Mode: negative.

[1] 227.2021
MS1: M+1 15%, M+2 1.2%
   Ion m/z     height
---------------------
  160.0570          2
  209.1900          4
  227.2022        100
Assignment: Ion formula C14H27O2-; adduct and structure open. This scan alone may not settle the call. Eluted at 8.0 min.

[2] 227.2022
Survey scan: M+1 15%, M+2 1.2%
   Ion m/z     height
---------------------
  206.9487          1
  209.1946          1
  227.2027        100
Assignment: Ion formula probably C14H27O2-. This scan alone may not settle the call. Eluted at 8.0 min.

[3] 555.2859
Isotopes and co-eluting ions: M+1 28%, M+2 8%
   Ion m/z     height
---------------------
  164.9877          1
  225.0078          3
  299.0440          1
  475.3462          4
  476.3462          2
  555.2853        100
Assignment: Likely formula C25H48O11S ([M-H]-, ion C25H47O11S-). Eluted at 7.0 min.

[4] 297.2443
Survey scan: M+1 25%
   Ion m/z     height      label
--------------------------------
  183.1397        100 C11H19O2-
  184.1446         10
  279.2359         14
  280.2368         17
  297.2413         41 precursor
Assignment: Probably FA 18:1;O, C18H34O3, as [M-H]-. This scan alone may not settle the call. Confidence 0.79. Eluted at 7.0 min.

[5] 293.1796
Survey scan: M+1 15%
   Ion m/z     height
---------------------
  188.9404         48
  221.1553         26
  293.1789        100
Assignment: Ion formula C14H29O4S-; adduct and structure open. This scan alone may not settle the call. Eluted at 7.2 min.

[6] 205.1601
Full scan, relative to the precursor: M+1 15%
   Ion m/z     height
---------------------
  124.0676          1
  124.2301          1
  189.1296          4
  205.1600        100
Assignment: Ion formula C14H21O-; adduct and structure open. This scan alone may not settle the call. Eluted at 8.3 min.

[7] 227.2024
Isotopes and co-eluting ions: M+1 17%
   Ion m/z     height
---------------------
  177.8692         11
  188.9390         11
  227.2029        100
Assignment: Ion formula C14H27O2-; adduct and structure open. This scan alone may not settle the call. Eluted at 8.0 min.

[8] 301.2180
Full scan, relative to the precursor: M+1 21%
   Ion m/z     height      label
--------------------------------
  121.1029         12   C9H13-
  135.1179         27  C10H15-
  149.1339         13  C11H17-
  177.0931         22 C11H13O2-
  203.1809         24 C15H23- (C5H6O2 lost)
  204.1791         12
  217.1235         27 C14H17O2- (C6H12 lost)
  224.1734         14
  229.1939         16
  255.2339         34
  257.2269         23 C19H29- (CO2 lost)
  301.2172        100 precursor
Assignment: Ion formula probably C20H29O2-. Confidence 0.86. Eluted at 8.0 min.

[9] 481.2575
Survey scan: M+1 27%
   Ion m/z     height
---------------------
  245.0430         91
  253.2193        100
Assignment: Ion formula C22H42O9P-; adduct and structure open. This scan alone may not settle the call. Eluted at 7.0 min.

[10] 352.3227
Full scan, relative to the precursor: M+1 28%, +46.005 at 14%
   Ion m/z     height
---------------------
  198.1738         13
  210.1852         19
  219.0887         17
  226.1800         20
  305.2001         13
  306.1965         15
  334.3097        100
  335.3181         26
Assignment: Ion formula C22H42NO2-; adduct and structure open. This scan alone may not settle the call. Eluted at 8.8 min.

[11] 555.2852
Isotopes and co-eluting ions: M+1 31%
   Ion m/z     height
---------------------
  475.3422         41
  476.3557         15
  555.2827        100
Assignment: Ion formula C25H47O11S-; adduct and structure open. This scan alone may not settle the call. Eluted at 6.9 min.

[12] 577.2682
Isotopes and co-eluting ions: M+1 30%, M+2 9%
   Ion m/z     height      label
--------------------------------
  299.0455        100 C9H15O9S-
  300.0465         11
  339.0382          7
Assignment: A weak lead: SQMG 16:0, C25H48O11S, [M+Na-2H]-. Another ion of the same compound would help confirm this. Confidence 0.67. Eluted at 7.1 min.

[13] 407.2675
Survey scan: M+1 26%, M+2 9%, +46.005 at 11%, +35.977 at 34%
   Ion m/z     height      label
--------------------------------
  389.2552        100 C20H37O7- (H2O lost)
  390.2624         25
  407.2663         65 precursor
Assignment: Ion formula probably C20H39O8-. This scan alone may not settle the call. Confidence 0.79. Eluted at 8.6 min.

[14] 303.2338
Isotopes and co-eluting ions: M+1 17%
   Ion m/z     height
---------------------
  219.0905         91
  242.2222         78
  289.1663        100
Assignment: Ion formula probably C20H31O2-. Some main peaks are unassigned, so the spectrum may be mixed. Eluted at 8.4 min.

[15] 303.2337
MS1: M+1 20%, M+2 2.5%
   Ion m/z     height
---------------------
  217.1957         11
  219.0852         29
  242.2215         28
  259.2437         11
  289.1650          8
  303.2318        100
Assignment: Ion formula probably C20H31O2-. Eluted at 8.5 min.

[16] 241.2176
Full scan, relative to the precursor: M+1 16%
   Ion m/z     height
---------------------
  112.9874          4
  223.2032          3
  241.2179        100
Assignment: Ion formula C15H29O2-; adduct and structure open. This scan alone may not settle the call. Eluted at 8.5 min.

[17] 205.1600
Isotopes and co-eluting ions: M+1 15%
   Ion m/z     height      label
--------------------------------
  175.8525          1
  189.1286          3 C13H17O- (CH4 lost)
  205.1605        100 precursor
Assignment: Likely formula C14H22O ([M-H]-, ion C14H21O-). Likely class: Benzene and substituted derivatives. This scan alone may not settle the call. Confidence 0.93. Eluted at 8.3 min.
Structure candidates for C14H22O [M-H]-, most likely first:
  2,4-di-tert-Butylphenol, CC(C)(C)c1ccc(O)c(C(C)(C)C)c1, p=30%
  2,6-Di-tert-butylphenol, CC(C)(C)c1cccc(C(C)(C)C)c1O, p=17%
  2,5-Di-tert-butylphenol, CC(C)(C)c1ccc(C(C)(C)C)c(O)c1, p=15%
  3,5-Di-tert-butylphenol, CC(C)(C)c1cc(O)cc(C(C)(C)C)c1, p=7%
  3,4-ditert-butylphenol, CC(C)(C)c1ccc(O)cc1C(C)(C)C, p=3%
  not listed, p=28%

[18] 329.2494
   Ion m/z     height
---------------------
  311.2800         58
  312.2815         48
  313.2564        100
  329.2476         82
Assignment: Ion formula probably C22H33O2-. This scan alone may not settle the call. The spectrum may be mixed. Eluted at 8.6 min.

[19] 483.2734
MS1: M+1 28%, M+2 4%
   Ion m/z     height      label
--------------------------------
  152.9944         12
  227.0316         13
  255.2328        100 C16H31O2-
  256.2366         29
  483.2757         33 precursor
Assignment: A weak lead: LPG 16:0, C22H45O9P, [M-H]-. This scan alone may not settle the call. Confidence 0.55. Eluted at 7.1 min.

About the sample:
Organism: Asparagopsis taxiformis
MS platform: Bruker timsTOF
Study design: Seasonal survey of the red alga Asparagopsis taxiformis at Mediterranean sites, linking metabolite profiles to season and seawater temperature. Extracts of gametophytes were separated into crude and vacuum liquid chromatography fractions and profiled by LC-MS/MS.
Sampling year: 2023
Material: gametophyte thalli
Time: Winter
Sample metadata: temp: 17; fractiontype: I'
Dataset: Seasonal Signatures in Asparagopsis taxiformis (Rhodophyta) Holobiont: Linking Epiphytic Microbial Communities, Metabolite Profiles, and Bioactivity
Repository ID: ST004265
